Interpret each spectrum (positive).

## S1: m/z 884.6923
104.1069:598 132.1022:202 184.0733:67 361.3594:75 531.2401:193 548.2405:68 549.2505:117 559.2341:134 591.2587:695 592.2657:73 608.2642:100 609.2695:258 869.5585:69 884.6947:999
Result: Low-mass fragments fit 132.1022 C6H14NO2+, 104.1069 C5H14NO+. Often a marker: 104.1069 (choline); isomers are possible. Eluted at 1277 s.

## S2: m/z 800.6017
86.0964:30[C5H12N+] 104.1069:600[C5H14NO+] 105.1100:41 132.1015:237[C6H14NO2+] 133.1046:15 178.1066:44[C7H16NO4+] 472.3622:27[C26H50NO6+] 544.3626:22 800.6026:999[precursor]
Result: Best ion formula, uncertain: C48H82NO8+. Eluted at 1279 s.

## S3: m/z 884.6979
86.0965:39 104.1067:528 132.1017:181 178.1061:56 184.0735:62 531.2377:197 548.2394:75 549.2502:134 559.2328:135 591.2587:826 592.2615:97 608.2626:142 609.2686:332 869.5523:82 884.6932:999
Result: Low-mass fragments fit 132.1017 C6H14NO2+, 104.1067 C5H14NO+. Often a marker: 104.1067 (choline); isomers are possible. Eluted at 1303 s.

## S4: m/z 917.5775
480.2516:22 503.2424:51 521.2539:42 551.2659:95[C33H35N4O4+] 552.2718:97[C30H38N3O7+] 553.2770:48 565.2443:107[C33H33N4O5+] 566.2477:37 579.2599:195[C34H35N4O5+] 580.2649:114 581.2696:31 606.2470:46 607.2566:111 608.2577:38 639.2798:189[C36H39N4O7+] 640.2852:73 799.5475:25 885.5468:65 886.5544:43 917.5743:999[precursor]
Result: Tentatively C=Cc1c(C)c2cc3nc(c4c5nc(cc6[nH]c(cc1[nH]2)c(C)c6CC)C(C)=C5C(=O)OC4(OC)C(=O)OC)C(CCC(=O)OCC=C(C)CCCC(C)CCCC(C)CCCC(C)C)C3C or a related isomer (C56H76N4O7, [M+H]+). A better scan would help confirm this. Eluted at 1304 s.
Chance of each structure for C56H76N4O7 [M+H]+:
- C=Cc1c(C)c2cc3nc(c4c5nc(cc6[nH]c(cc1[nH]2)c(C)c6CC)C(C)=C5C(=O)OC4(OC)C(=O)OC)C(CCC(=O)OCC=C(C)CCCC(C)CCCC(C)CCCC(C)C)C3C (0.60)
- something else (0.40)

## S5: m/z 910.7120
86.0966:19 104.1070:536[C5H14NO+] 105.1107:30 132.1017:155[C6H14NO2+] 178.1074:29[C7H16NO4+] 184.0724:12 629.2442:14 910.7098:999[precursor]
Result: Best ion formula, uncertain: C56H96NO8+. Eluted at 1305 s.

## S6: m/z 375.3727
135.0913:20[C8H11N2+] 136.0996:18 137.1059:9 149.1073:15[C9H13N2+] 235.2170:27[C15H27N2+ loss of C10H20] 248.2226:10 249.2320:202[C16H29N2+ loss of C9H18] 250.2347:31 261.2326:10[C17H29N2+ loss of C8H18] 262.2386:13 263.2479:177[C17H31N2+ loss of C8H16] 264.2501:26 275.2477:23[C18H31N2+ loss of C7H16] 276.2550:14 277.2637:30[C18H33N2+ loss of C7H14] 289.2648:10[C19H33N2+ loss of C6H14] 360.3496:34[C24H44N2+•] 373.3577:34 375.3718:999[precursor]
Result: Best ion formula, uncertain: C25H47N2+. Eluted at 1307 s.

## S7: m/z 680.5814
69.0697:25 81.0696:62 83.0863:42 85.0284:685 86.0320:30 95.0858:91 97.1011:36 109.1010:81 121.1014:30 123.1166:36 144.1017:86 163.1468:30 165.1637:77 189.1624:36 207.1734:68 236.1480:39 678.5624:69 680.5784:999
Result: Ranked ion formulas (unconfirmed): C41H78NO6+ (67% of fragment height). Assuming C41H78NO6+: peaks explained: 207.1734 C14H23O+, 165.1637 C12H21+, 123.1166 C9H15+, 121.1014 C9H13+, 109.1010 C8H13+, 97.1011 C7H13+, 95.0858 C7H11+, 85.0284 C4H5O2+, 83.0863 C6H11+, 81.0696 C6H9+. Eluted at 1308 s.

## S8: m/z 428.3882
81.0702:172[C6H9+] 93.0701:49[C7H9+] 95.0856:65[C7H11+] 97.1011:26[C7H13+] 105.0706:31[C8H9+] 107.0855:46[C8H11+] 109.1013:33[C8H13+] 111.1168:29[C8H15+] 123.1169:24[C9H15+] 133.1006:31[C10H13+] 135.1165:40[C10H15+] 147.1162:55[C11H15+] 149.1320:38[C11H17+] 165.0906:64 428.3878:999[precursor]
Result: Ion formula C29H50NO+; adduct and structure open. A better scan would help confirm this. Eluted at 1309 s.

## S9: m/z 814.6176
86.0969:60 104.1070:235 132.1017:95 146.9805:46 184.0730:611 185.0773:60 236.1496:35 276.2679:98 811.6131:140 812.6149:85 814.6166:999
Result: Low-mass fragments fit 132.1017 C6H14NO2+, 104.1070 C5H14NO+, 86.0969 C5H12N+. Often a marker: 104.1070 (choline); isomers are possible. Eluted at 1314 s.

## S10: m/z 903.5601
184.0739:48 503.2468:69 537.2484:89[C32H33N4O4+] 538.2592:171[C34H36NO5+] 539.2590:61[C38H35O3+] 545.2181:115[C33H29N4O4+] 563.2297:101[C33H31N4O5+] 565.2428:125[C33H33N4O5+] 566.2463:88 605.2382:240[C35H33N4O6+] 606.2433:136 607.2528:105[C35H35N4O6+] 623.2498:350[C35H35N4O7+] 624.2514:189 625.2643:265[C35H37N4O7+] 626.2690:92 901.5453:699 903.5594:999[precursor]
Result: Likely formula C55H74N4O7 ([M+H]+, ion C55H75N4O7+). Likely class: Tetrapyrroles and derivatives. A better scan would help confirm this. Eluted at 1316 s.
Chance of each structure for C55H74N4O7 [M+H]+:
- C=Cc1c(C)c2cc3nc(c4c5nc(cc6[nH]c(cc1[nH]2)c(C)c6CC)C(C)=C5C(=O)OC4(O)C(=O)OC)C(CCC(=O)OCC=C(C)CCCC(C)CCCC(C)CCCC(C)C)C3C (0.38)
- something else (0.62)

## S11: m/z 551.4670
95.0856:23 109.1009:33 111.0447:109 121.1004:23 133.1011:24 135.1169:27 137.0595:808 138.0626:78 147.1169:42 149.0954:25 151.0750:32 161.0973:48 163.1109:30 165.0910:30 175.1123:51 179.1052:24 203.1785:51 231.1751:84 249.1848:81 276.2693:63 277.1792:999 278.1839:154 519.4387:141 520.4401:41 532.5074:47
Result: Ranked ion formulas (unconfirmed): C34H63O5+ (63% of fragment height). Top candidate: [M+H]+ of C34H62O5. Assuming C34H63O5+: fragment formulas: 519.4387 C33H59O4+, 277.1792 C17H25O3+, 249.1848 C16H25O2+, 231.1751 C16H23O+, 203.1785 C15H23+, 175.1123 C12H15O+, 147.1169 C11H15+, 137.0595 C8H9O2+, 111.0447 C6H7O2+. Eluted at 1321 s.

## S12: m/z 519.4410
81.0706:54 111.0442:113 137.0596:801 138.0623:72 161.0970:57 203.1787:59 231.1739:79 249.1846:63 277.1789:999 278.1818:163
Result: Ranked ion formulas (unconfirmed): C33H59O4+ (72% of fragment height). Top candidate: [M+H]+ of C33H58O4. Assuming C33H59O4+: main product ions: 277.1789 C17H25O3+, 249.1846 C16H25O2+, 231.1739 C16H23O+, 203.1787 C15H23+, 161.0970 C11H13O+, 137.0596 C8H9O2+, 111.0442 C6H7O2+, 81.0706 C6H9+. Eluted at 1323 s.

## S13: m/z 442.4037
81.0701:182[C6H9+] 83.0867:32 93.0697:79[C7H9+] 95.0858:66[C7H11+] 97.1021:32[C7H13+] 105.0704:33[C8H9+] 107.0856:58[C8H11+] 109.1012:56[C8H13+] 111.1162:25[C8H15+] 119.0856:22[C9H11+] 121.1014:53[C9H13+] 123.1172:29[C9H15+] 133.1009:23[C10H13+] 135.1164:28[C10H15+] 137.1319:20[C10H17+] 147.1169:39[C11H15+] 149.1324:36[C11H17+] 161.1319:48[C12H17+] 175.1468:21 215.1793:29[C16H23+] 383.3680:29[C28H47+ loss of C2H5NO] 442.4034:999[precursor]
Result: Best ion formula, uncertain: C30H52NO+. Eluted at 1331 s.

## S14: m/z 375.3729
249.2323:49[C16H29N2+ loss of C9H18] 263.2485:181[C17H31N2+ loss of C8H16] 375.3726:999[precursor]
Result: Ion formula C25H47N2+; adduct and structure open. Eluted at 1335 s.

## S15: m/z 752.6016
86.0968:46[C5H12N+] 104.1071:999[C5H14NO+] 105.1102:61 132.1018:365[C6H14NO2+] 133.1047:29 178.1074:75[C7H16NO4+] 361.2737:40 392.2911:20 472.3625:23 496.3648:23 750.5874:24 752.6028:999[precursor]
Result: Best ion formula, uncertain: C44H82NO8+. Eluted at 1337 s.

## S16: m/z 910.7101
86.0965:12 104.1072:447[C5H14NO+] 105.1107:23 132.1020:135[C6H14NO2+] 133.1059:12 178.1072:29[C7H16NO4+] 184.0724:18 910.7111:999[precursor]
Result: Best ion formula, uncertain: C56H96NO8+. Eluted at 1337 s.

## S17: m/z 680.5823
81.0700:59[C6H9+] 83.0856:32[C6H11+] 85.0286:686[C4H5O2+] 85.1015:22 86.0328:23 93.0703:24 95.0857:184[C7H11+] 97.0642:22 97.1013:36[C7H13+] 103.0392:30[C4H7O3+] 109.0647:27 109.1016:110[C8H13+] 121.1019:25 123.0800:25 123.1166:59[C9H15+] 132.1016:61 133.1005:28[C10H13+] 144.1017:106 149.1330:22 163.1488:38[C12H19+] 165.1638:150[C12H21+] 166.1669:30 189.1630:87[C14H21+] 207.1750:195[C14H23O+] 208.1764:31 309.2068:37[C18H29O4+] 368.2813:31 680.5814:999[precursor]
Result: Best ion formula, uncertain: C41H78NO6+. This spectrum alone may not be enough to confirm it. Eluted at 1337 s.

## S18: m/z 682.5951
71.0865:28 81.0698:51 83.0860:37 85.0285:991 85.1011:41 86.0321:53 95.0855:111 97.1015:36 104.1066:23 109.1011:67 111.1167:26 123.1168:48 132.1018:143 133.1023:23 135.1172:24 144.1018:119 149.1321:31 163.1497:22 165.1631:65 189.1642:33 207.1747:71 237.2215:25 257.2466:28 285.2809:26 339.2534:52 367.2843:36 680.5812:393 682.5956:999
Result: Low-mass fragments fit 144.1018 C7H14NO2+, 132.1018 C6H14NO2+, 109.1011 C8H13+, 95.0855 C7H11+, 85.0285 C4H5O2+, 81.0698 C6H9+. Ranked ion formulas (unconfirmed): C41H80NO6+ (89% of fragment height). Eluted at 1344 s.

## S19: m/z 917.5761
480.2506:23 503.2442:39 504.2471:16 520.2455:14 521.2577:31 547.2326:19[C33H31N4O4+] 551.2641:435[C33H35N4O4+] 552.2699:337[C30H38N3O7+] 553.2742:80 554.2755:13 565.2430:70[C33H33N4O5+] 566.2501:29 579.2593:183[C34H35N4O5+] 580.2648:91 581.2670:21 606.2460:36 607.2536:114[C35H35N4O6+] 608.2591:44 638.2740:15 639.2811:228[C36H39N4O7+] 640.2830:83 641.2858:17 799.5503:16 830.5657:36 831.5703:18[C54H75N2O5+ loss of C2H2N2O2] 885.5486:43 886.5532:28 917.5743:999[precursor]
Result: Tentatively C=Cc1c(C)c2cc3nc(c4c5nc(cc6[nH]c(cc1[nH]2)c(C)c6CC)C(C)=C5C(=O)OC4(OC)C(=O)OC)C(CCC(=O)OCC=C(C)CCCC(C)CCCC(C)CCCC(C)C)C3C or a related isomer (C56H76N4O7, [M+H]+). A better scan would help confirm this. Eluted at 1349 s.
Chance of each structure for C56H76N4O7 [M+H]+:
- C=Cc1c(C)c2cc3nc(c4c5nc(cc6[nH]c(cc1[nH]2)c(C)c6CC)C(C)=C5C(=O)OC4(OC)C(=O)OC)C(CCC(=O)OCC=C(C)CCCC(C)CCCC(C)CCCC(C)C)C3C (0.60)
- something else (0.40)

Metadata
Source: Orbicella faveolata
MS platform: impact II
Preparation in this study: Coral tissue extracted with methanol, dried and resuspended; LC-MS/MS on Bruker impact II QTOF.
Setting: Sand
Material: coral tissue extract
Health: SCTLD present
Treatment: amoxicillin
Time: Winter
Title: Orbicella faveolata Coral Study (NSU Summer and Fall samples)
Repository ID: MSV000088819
